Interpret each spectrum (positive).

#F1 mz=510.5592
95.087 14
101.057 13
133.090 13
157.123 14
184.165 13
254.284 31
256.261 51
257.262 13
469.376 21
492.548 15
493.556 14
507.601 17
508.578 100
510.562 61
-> Mass differences fit H2O to 492.548. Small ions: 157.123 C9H17O2+. RT = 11.8 min

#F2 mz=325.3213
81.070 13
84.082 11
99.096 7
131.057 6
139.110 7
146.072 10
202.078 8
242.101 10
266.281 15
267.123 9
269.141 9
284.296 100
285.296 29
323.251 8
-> Small ions: 84.082 C5H10N+, 81.070 C6H9+. Candidate ion formulas, none certain: C20H41N2O+, score 0.40. RT = 10.0 min

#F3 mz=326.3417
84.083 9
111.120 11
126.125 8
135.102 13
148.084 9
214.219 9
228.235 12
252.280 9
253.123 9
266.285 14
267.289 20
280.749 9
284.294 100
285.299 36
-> C21H44NO+; most likely C21H43NO as [M+H]+. No structure assigned. Estimated probability 0.83. RT = 10.0 min.
Fragment ions: 266.285 C18H36N+ (loss of C3H8O); 284.294 C18H38NO+ (loss of C3H6)
Chance of each structure for C21H43NO [M+H]+: N-propyloctadecanamide, CCCCCCCCCCCCCCCCCC(=O)NCCC: 20%; none of these: 80%

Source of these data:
Species named by the depositors: Homo sapiens
Instrument: maXis
Preparation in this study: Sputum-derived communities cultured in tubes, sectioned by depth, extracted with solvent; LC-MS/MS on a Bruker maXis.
Material: sputum culture section
Data set: 3D WinCF Tubes
